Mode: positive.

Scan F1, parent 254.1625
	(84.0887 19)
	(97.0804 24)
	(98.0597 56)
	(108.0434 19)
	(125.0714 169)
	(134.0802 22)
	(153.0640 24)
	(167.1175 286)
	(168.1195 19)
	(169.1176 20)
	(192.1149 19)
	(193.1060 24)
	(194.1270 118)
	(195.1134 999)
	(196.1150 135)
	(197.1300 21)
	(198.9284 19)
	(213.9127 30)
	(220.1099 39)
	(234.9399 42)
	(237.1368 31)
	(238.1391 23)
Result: Tentatively Verpacamide A, NC(N)=NCCCC1NC(=O)C2CCCN2C1=O or a related isomer (C11H19N5O2, [M+H]+). Likely class: Carboxylic acids and derivatives. Confidence 0.66. Observed at 42 s.
Fragment ions: 98.0597 C5H8NO+; 125.0714 C6H9N2O+; 167.1175 C9H15N2O+; 194.1270 C10H16N3O+; 195.1134 C10H15N2O2+
Candidates for C11H19N5O2 [M+H]+, with the chance of each: Verpacamide A, NC(N)=NCCCC1NC(=O)C2CCCN2C1=O (66%); something else (34%)

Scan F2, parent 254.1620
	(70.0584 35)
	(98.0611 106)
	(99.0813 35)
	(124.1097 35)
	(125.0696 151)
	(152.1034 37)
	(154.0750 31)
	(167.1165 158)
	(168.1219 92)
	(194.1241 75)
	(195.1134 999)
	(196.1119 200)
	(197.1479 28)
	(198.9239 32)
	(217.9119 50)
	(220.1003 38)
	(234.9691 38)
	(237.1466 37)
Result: Tentatively Verpacamide A, NC(N)=NCCCC1NC(=O)C2CCCN2C1=O or a related isomer (C11H19N5O2, [M+H]+). Likely class: Carboxylic acids and derivatives. Confidence 0.66. Observed at 48 s.
Fragment ions: 98.0611 C5H8NO+; 195.1134 C10H15N2O2+
Candidates for C11H19N5O2 [M+H]+, with the chance of each: Verpacamide A, NC(N)=NCCCC1NC(=O)C2CCCN2C1=O (66%); something else (34%)

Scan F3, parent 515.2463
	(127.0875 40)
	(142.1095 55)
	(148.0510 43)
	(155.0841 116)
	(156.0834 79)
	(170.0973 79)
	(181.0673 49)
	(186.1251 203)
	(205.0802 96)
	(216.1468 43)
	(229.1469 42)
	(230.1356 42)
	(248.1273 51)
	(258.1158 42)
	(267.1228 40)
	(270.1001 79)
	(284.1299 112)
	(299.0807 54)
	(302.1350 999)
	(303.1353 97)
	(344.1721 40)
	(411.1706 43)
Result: Ion C21H35N6O9+, likely [M+H]+ of C21H34N6O9; structure open. A better scan would help confirm this. Confidence 0.81. Observed at 107 s.
Fragment ions: 127.0875 C6H11N2O+; 142.1095 C5H12N5+; 148.0510 C7H6N3O+; 155.0841 C12H11+; 170.0973 C12H12N+; 229.1469 C13H17N4+; 248.1273 C14H18NO3+; 299.0807 C7H15N4O9+; 303.1353 C16H19N2O4+; 344.1721 C16H26NO7+
Candidates for C21H34N6O9 [M+H]+, with the chance of each: CC(C)C(NC(=O)C(N)CC(N)=O)C(=O)N1CCCC1C(=O)NCC(=O)NC(CCC(=O)O)C(=O)O (in silico) (17%); something else (83%)

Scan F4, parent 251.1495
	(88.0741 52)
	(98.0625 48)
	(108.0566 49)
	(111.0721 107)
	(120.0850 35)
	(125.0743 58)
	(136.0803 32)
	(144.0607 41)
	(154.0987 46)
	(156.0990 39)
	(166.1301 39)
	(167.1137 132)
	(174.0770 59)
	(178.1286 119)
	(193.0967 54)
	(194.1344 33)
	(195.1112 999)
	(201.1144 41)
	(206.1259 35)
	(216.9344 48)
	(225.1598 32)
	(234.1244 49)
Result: Ion C12H19N4O2+, likely [M+H]+ of C12H18N4O2; structure open. Likely class: Carboxylic acids and derivatives. A better scan would help confirm this. Confidence 0.72. Observed at 38 s.
Fragment ions: 108.0566 C5H6N3+; 193.0967 C10H13N2O2+; 195.1112 C10H15N2O2+; 201.1144 C11H13N4+; 234.1244 C12H16N3O2+
Candidates for C12H18N4O2 [M+H]+, with the chance of each: Cyclo(histidyl-leucyl), CC(C)CC1NC(=O)C(Cc2cnc[nH]2)NC1=O (30%); something else (70%)

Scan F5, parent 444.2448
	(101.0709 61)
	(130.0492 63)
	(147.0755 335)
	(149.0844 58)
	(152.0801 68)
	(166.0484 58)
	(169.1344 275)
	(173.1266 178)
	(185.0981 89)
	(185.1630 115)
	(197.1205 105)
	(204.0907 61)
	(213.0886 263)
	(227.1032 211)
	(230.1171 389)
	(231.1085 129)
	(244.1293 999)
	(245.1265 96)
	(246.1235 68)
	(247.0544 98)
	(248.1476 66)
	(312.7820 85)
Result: Ion C19H34N5O7+, likely [M+H]+ of C19H33N5O7; structure open. A better scan would help confirm this. Confidence 0.83. Observed at 115 s.
Fragment ions: 101.0709 C4H9N2O+; 130.0492 C5H8NO3+; 147.0755 C5H11N2O3+; 152.0801 C7H10N3O+; 169.1344 C9H17N2O+; 185.0981 C13H13O+; 227.1032 C10H15N2O4+; 230.1171 C14H16NO2+; 231.1085 C8H15N4O4+; 244.1293 C10H18N3O4+; 245.1265 C9H17N4O4+; 247.0544 C8H11N2O7+
Candidates for C19H33N5O7 [M+H]+, with the chance of each: CC(C)C(NC(=O)C(N)C(C)O)C(=O)N1CCCC1C(=O)NC(CCC(N)=O)C(=O)O (in silico) (6%); CCC(C)C(NC(=O)C(N)CO)C(=O)N1CCCC1C(=O)NC(CCC(N)=O)C(=O)O (in silico) (4%); something else (90%)

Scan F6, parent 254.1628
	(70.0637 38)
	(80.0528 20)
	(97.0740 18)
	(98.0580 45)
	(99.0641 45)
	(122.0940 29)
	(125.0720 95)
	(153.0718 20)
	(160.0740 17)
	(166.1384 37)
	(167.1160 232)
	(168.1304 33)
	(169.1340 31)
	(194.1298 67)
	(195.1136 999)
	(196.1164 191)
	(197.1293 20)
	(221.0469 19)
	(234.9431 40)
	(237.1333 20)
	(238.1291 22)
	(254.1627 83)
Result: Ion C11H20N5O2+, likely [M+H]+ of C11H19N5O2; structure open. A better scan would help confirm this. Confidence 0.77. Observed at 37 s.
Fragment ions: 125.0720 C6H9N2O+; 194.1298 C10H16N3O+; 195.1136 C10H15N2O2+; 254.1627 precursor
Candidates for C11H19N5O2 [M+H]+, with the chance of each: Verpacamide A, NC(N)=NCCCC1NC(=O)C2CCCN2C1=O (34%); something else (66%)

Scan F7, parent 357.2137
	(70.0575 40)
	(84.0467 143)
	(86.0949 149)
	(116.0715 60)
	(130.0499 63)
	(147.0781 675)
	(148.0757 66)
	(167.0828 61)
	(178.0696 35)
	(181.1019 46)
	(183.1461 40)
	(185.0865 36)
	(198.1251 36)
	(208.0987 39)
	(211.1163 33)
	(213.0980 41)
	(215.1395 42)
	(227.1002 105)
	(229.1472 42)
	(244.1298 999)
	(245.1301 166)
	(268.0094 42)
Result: Tentatively Ile-Pro-Gln, CCC(C)C(N)C(=O)N1CCCC1C(=O)NC(CCC(N)=O)C(=O)O or a related isomer (C16H28N4O5, [M+H]+). Confidence 0.52. Observed at 104 s.
Fragment ions: 86.0949 C5H12N+; 116.0715 C5H10NO2+; 130.0499 C5H8NO3+; 147.0781 C5H11N2O3+; 148.0757 C9H10NO+; 167.0828 C8H11N2O2+; 181.1019 C14H13+; 213.0980 C8H13N4O3+; 215.1395 C10H19N2O3+; 227.1002 C10H15N2O4+; 229.1472 C13H17N4+; 244.1298 C10H18N3O4+; 245.1301 C14H17N2O2+
Candidates for C16H28N4O5 [M+H]+, with the chance of each: Ile-Pro-Gln, CCC(C)C(N)C(=O)N1CCCC1C(=O)NC(CCC(N)=O)C(=O)O (38%); Leu-Pro-Gln, CC(C)CC(N)C(=O)N1CCCC1C(=O)NC(CCC(N)=O)C(=O)O (20%); something else (42%)

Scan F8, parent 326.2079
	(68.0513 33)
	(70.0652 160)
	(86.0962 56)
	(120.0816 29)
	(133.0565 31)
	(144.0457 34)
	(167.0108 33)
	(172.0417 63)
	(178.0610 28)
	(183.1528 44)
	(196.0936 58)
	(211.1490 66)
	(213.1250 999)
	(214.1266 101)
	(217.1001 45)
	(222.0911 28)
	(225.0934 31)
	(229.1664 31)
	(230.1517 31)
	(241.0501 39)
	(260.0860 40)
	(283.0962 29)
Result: Tentatively Ile-Pro-Pro, CCC(C)C(N)C(=O)N1CCCC1C(=O)N1CCCC1C(=O)O or a related isomer (C16H27N3O4, [M+H]+). Likely class: Polypeptides. Confidence 0.51. Observed at 108 s.
Fragment ions: 70.0652 C4H8N+; 86.0962 C5H12N+
Candidates for C16H27N3O4 [M+H]+, with the chance of each: Ile-Pro-Pro, CCC(C)C(N)C(=O)N1CCCC1C(=O)N1CCCC1C(=O)O (34%); Leu-Pro-Pro, CC(C)CC(N)C(=O)N1CCCC1C(=O)N1CCCC1C(=O)O (30%); something else (36%)

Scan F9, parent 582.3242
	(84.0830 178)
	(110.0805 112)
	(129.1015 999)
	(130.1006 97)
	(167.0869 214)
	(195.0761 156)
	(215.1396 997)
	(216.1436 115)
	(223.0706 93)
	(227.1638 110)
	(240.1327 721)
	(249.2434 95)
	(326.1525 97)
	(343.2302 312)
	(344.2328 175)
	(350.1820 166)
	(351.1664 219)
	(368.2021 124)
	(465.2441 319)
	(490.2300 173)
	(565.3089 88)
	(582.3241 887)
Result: Ion C26H44N7O8+, likely [M+H]+ of C26H43N7O8; structure open. Likely class: Polypeptides. Confidence 0.90. Observed at 109 s.
Fragment ions: 129.1015 C6H13N2O+; 195.0761 C9H11N2O3+; 215.1396 C10H19N2O3+; 326.1525 C11H24N3O8+; 490.2300 C23H32N5O7+; 582.3241 precursor
Candidates for C26H43N7O8 [M+H]+, with the chance of each: CC(C)C(NC(=O)C1CCCN1C(=O)C(CCCCN)NC(=O)C(CCC(N)=O)NC(=O)C1CCC(=O)N1)C(=O)O (in silico) (17%); something else (83%)

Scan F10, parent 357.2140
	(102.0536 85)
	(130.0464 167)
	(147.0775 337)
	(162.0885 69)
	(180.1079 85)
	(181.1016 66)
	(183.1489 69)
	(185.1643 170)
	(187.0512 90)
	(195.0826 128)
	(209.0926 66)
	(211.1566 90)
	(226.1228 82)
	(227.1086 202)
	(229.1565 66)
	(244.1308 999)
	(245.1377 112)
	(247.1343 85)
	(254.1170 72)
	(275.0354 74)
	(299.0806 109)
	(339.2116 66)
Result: Ion C16H29N4O5+, likely [M+H]+ of C16H28N4O5; structure open. A better scan would help confirm this. Confidence 0.82. Observed at 96 s.
Fragment ions: 147.0775 C5H11N2O3+; 181.1016 C14H13+; 183.1489 C10H19N2O+; 185.1643 C10H21N2O+; 187.0512 C10H7N2O2+; 195.0826 C14H11O+; 209.0926 C10H13N2O3+; 211.1566 C10H19N4O+; 226.1228 C15H16NO+; 229.1565 C11H21N2O3+
Candidates for C16H28N4O5 [M+H]+, with the chance of each: Ile-Pro-Gln, CCC(C)C(N)C(=O)N1CCCC1C(=O)NC(CCC(N)=O)C(=O)O (10%); Leu-Pro-Gln, CC(C)CC(N)C(=O)N1CCCC1C(=O)NC(CCC(N)=O)C(=O)O (7%); something else (83%)

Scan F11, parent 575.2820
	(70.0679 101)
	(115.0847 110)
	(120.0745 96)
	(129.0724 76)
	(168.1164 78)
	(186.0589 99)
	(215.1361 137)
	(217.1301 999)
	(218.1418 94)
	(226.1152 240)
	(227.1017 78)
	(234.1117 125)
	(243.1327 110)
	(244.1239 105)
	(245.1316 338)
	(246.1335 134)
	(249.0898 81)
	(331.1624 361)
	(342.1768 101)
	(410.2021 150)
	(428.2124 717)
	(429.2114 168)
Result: Tentatively NC(=O)CCC(NC(=O)C1CCCN1C(=O)C1CCCN1C(=O)C(N)Cc1ccccc1)C(=O)NC(CO)C(=O)O or a related isomer (C27H38N6O8, [M+H]+). Likely class: Polypeptides. A better scan would help confirm this. Confidence 0.68. Observed at 115 s.
Fragment ions: 217.1301 C8H17N4O3+; 226.1152 C5H16N5O5+; 234.1117 C13H16NO3+; 244.1239 C5H18N5O6+; 245.1316 C19H17+; 342.1768 C14H24N5O5+
Candidates for C27H38N6O8 [M+H]+, with the chance of each: NC(=O)CCC(NC(=O)C1CCCN1C(=O)C1CCCN1C(=O)C(N)Cc1ccccc1)C(=O)NC(CO)C(=O)O (68%); something else (32%)

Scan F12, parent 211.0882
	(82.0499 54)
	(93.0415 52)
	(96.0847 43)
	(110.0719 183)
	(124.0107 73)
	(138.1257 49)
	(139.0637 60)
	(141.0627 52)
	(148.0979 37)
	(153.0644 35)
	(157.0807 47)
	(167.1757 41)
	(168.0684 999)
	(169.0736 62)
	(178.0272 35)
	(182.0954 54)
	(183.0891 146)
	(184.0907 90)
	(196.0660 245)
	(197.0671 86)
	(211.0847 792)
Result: Likely Pyocyanin, C[n+]1c2ccccc2nc2c([O-])cccc21 (C13H10N2O, [M+H]+). Likely class: Diazanaphthalenes. A better scan would help confirm this. Confidence 0.83. Observed at 102 s.
Candidates for C13H10N2O [M+H]+, with the chance of each: Pyocyanin, C[n+]1c2ccccc2nc2c([O-])cccc21 (83%); something else (17%)

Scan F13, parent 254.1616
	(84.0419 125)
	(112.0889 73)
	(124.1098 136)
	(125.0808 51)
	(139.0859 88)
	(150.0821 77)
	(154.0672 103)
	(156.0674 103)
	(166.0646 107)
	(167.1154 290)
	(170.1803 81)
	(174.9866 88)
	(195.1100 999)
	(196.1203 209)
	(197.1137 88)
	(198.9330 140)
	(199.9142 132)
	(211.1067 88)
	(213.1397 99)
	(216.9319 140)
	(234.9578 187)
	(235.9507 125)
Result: Best ion formula, uncertain: C11H20N5O2+. A better scan would help confirm this. Confidence 0.73. Observed at 50 s.
Fragment ions: 125.0808 C5H9N4+; 139.0859 C7H11N2O+; 196.1203 C8H14N5O+
Candidates for C11H19N5O2 [M+H]+, with the chance of each: Verpacamide A, NC(N)=NCCCC1NC(=O)C2CCCN2C1=O (27%); something else (73%)

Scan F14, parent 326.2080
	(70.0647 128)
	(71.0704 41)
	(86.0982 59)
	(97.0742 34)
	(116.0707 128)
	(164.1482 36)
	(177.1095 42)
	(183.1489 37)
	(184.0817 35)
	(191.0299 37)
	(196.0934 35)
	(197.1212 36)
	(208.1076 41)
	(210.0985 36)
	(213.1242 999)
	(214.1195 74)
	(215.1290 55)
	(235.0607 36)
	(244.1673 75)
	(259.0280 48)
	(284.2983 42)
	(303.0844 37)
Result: Ion C16H28N3O4+, likely [M+H]+ of C16H27N3O4; structure open. Confidence 0.83. Observed at 106 s.
Fragment ions: 70.0647 C4H8N+; 86.0982 C5H12N+; 116.0707 C5H10NO2+; 208.1076 C10H14N3O2+; 213.1242 C10H17N2O3+; 214.1195 C9H16N3O3+
Candidates for C16H27N3O4 [M+H]+, with the chance of each: Ile-Pro-Pro, CCC(C)C(N)C(=O)N1CCCC1C(=O)N1CCCC1C(=O)O (38%); Leu-Pro-Pro, CC(C)CC(N)C(=O)N1CCCC1C(=O)N1CCCC1C(=O)O (32%); something else (30%)

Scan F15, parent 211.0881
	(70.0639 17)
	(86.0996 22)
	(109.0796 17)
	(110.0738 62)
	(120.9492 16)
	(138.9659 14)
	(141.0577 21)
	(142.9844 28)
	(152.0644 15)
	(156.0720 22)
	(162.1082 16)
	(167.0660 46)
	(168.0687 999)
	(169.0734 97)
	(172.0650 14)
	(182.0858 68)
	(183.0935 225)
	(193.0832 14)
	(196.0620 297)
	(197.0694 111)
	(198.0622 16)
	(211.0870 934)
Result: Likely Pyocyanin, C[n+]1c2ccccc2nc2c([O-])cccc21 (C13H10N2O, [M+H]+). Likely class: Diazanaphthalenes. Confidence 0.88. Observed at 108 s.
Fragment ions: 183.0935 C12H11N2+; 197.0694 C12H9N2O+; 211.0870 precursor
Candidates for C13H10N2O [M+H]+, with the chance of each: Pyocyanin, C[n+]1c2ccccc2nc2c([O-])cccc21 (88%); something else (12%)

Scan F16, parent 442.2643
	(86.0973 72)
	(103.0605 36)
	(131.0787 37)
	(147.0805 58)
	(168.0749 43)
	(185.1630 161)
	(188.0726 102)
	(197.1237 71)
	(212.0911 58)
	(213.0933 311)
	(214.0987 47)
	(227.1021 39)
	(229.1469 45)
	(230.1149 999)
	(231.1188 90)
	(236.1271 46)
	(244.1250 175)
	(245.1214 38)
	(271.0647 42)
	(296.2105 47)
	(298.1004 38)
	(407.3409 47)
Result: Ion C20H36N5O6+, likely [M+H]+ of C20H35N5O6; structure open. Confidence 0.76. Observed at 106 s.
Fragment ions: 86.0973 C5H12N+; 147.0805 C10H11O+; 168.0749 C7H10N3O2+; 188.0726 C11H10NO2+; 197.1237 C5H17N4O4+; 213.0933 C14H13O2+; 229.1469 C13H17N4+; 236.1271 C13H18NO3+; 244.1250 C5H18N5O6+; 271.0647 C9H11N4O6+
Candidates for C20H35N5O6 [M+H]+, with the chance of each: CCC(C)C(N)C(=O)NC(C(=O)N1CCCC1C(=O)NC(CC(N)=O)C(=O)O)C(C)C (in silico) (10%); CC(C)CC(N)C(=O)NC(C(=O)N1CCCC1C(=O)NC(CC(N)=O)C(=O)O)C(C)C (in silico) (5%); something else (85%)

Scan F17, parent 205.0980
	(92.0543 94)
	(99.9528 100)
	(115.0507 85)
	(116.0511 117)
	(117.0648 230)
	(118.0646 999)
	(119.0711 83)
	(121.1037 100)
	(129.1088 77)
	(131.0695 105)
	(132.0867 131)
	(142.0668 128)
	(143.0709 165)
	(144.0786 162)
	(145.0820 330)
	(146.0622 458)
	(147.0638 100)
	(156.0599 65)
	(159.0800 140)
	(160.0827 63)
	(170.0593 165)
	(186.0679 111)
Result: Best ion formula, uncertain: C11H13N2O2+. A better scan would help confirm this. Confidence 0.88. Observed at 100 s.
Fragment ions: 115.0507 C4H7N2O2+; 116.0511 C8H6N+; 117.0648 C4H9N2O2+; 118.0646 C8H8N+; 142.0668 C10H8N+; 170.0593 C11H8NO+
Candidates for C11H12N2O2 [M+H]+, with the chance of each: Tryptophan, NC(Cc1c[nH]c2ccccc12)C(=O)O (19%); something else (81%)

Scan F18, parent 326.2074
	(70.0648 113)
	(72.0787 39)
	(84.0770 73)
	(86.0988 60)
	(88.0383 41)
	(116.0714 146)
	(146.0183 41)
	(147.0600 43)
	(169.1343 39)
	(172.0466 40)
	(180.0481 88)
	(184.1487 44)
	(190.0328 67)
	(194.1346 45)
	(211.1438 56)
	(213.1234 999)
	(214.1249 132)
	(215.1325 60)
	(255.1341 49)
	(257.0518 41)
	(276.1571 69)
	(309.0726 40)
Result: Ion C16H28N3O4+, likely [M+H]+ of C16H27N3O4; structure open. Confidence 0.86. Observed at 117 s.
Fragment ions: 70.0648 C4H8N+; 88.0383 C3H6NO2+; 116.0714 C5H10NO2+; 146.0183 C3H4N3O4+; 211.1438 C11H19N2O2+; 213.1234 C10H17N2O3+; 255.1341 C12H19N2O4+
Candidates for C16H27N3O4 [M+H]+, with the chance of each: Ile-Pro-Pro, CCC(C)C(N)C(=O)N1CCCC1C(=O)N1CCCC1C(=O)O (31%); Leu-Pro-Pro, CC(C)CC(N)C(=O)N1CCCC1C(=O)N1CCCC1C(=O)O (30%); something else (39%)

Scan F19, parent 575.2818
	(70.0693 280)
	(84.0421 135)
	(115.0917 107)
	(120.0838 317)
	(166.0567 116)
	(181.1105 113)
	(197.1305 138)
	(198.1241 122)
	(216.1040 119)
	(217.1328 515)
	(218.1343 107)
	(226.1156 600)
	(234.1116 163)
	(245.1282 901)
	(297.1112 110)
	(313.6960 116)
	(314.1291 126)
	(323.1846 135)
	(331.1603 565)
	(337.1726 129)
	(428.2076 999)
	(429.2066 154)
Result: Best ion formula, uncertain: C27H39N6O8+. Confidence 0.58. Observed at 113 s.
Fragment ions: 198.1241 C9H16N3O2+; 216.1040 C13H14NO2+; 217.1328 C13H17N2O+; 226.1156 C5H16N5O5+; 234.1116 C13H16NO3+; 245.1282 C14H17N2O2+
Candidates for C27H38N6O8 [M+H]+, with the chance of each: NC(=O)CCC(NC(=O)C1CCCN1C(=O)C1CCCN1C(=O)C(N)Cc1ccccc1)C(=O)NC(CO)C(=O)O (21%); CC(C)C(NC(=O)CNC(=O)C(CCC(N)=O)NC(=O)C1CCCN1C(=O)C(Cc1ccccc1)NC=O)C(=O)O (in silico) (3%); something else (76%)

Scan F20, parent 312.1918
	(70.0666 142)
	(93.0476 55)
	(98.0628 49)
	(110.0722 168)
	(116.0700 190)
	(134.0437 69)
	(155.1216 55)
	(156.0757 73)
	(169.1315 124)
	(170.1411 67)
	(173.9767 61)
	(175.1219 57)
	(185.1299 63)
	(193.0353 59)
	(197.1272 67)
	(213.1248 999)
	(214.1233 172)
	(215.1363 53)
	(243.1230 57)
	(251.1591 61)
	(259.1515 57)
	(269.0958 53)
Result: [M+H]+ of C15H25N3O4; probably Val-pro-pro, CC(C)C(N)C(=O)N1CCCC1C(=O)N1CCCC1C(=O)O or a near isomer. Confidence 0.75. Observed at 112 s.
Fragment ions: 70.0666 C4H8N+; 110.0722 C5H8N3+; 116.0700 C5H10NO2+; 134.0437 C4H8NO4+; 156.0757 C6H10N3O2+; 169.1315 C9H17N2O+; 175.1219 C11H15N2+; 185.1299 C9H17N2O2+; 197.1272 C10H17N2O2+; 213.1248 C10H17N2O3+; 214.1233 C14H16NO+
Candidates for C15H25N3O4 [M+H]+, with the chance of each: Val-pro-pro, CC(C)C(N)C(=O)N1CCCC1C(=O)N1CCCC1C(=O)O (43%); CCCC(N)C(=O)N1CCCC1C(=O)N1CCCC1C(=O)O (in silico) (3%); something else (54%)

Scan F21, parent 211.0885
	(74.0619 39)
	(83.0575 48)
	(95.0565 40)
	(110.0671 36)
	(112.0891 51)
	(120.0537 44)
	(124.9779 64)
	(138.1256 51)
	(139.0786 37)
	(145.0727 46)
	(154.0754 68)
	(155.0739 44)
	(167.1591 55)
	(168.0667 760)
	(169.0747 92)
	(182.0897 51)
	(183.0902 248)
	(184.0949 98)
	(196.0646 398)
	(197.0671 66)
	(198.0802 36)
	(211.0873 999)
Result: Likely Pyocyanin, C[n+]1c2ccccc2nc2c([O-])cccc21 (C13H10N2O, [M+H]+). Confidence 0.85. Observed at 104 s.
Fragment ions: 169.0747 C11H9N2+; 183.0902 C12H11N2+; 211.0873 precursor
Candidates for C13H10N2O [M+H]+, with the chance of each: Pyocyanin, C[n+]1c2ccccc2nc2c([O-])cccc21 (85%); something else (15%)

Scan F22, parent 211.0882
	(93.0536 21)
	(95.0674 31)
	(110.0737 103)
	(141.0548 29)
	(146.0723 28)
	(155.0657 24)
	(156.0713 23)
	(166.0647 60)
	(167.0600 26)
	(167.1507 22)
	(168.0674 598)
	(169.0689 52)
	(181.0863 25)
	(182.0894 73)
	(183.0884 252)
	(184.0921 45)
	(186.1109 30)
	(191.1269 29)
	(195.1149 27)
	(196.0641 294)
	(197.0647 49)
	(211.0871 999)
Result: [M+H]+ of C13H10N2O; best candidate, uncertain: Pyocyanin, C[n+]1c2ccccc2nc2c([O-])cccc21. A better scan would help confirm this. Confidence 0.64. Observed at 106 s.
Fragment ions: 166.0647 C12H8N+; 167.0600 C11H7N2+; 211.0871 precursor
Candidates, with the chance of each: Pyocyanin, C[n+]1c2ccccc2nc2c([O-])cccc21 as [M+H]+ (64%); C[n+]1c2ccccc2nc2cc(O)ccc21 as [M]+ (7%); something else (29%)

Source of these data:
Sample origin: Pseudomonas aeruginosa
MS platform: microTOF LC
Preparation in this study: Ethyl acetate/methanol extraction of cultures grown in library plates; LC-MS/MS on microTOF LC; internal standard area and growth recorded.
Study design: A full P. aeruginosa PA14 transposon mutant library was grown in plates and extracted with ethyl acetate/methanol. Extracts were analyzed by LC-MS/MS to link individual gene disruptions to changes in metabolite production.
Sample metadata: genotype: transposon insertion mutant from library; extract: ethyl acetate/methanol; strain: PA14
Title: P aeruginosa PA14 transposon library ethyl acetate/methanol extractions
Tags: proteomics
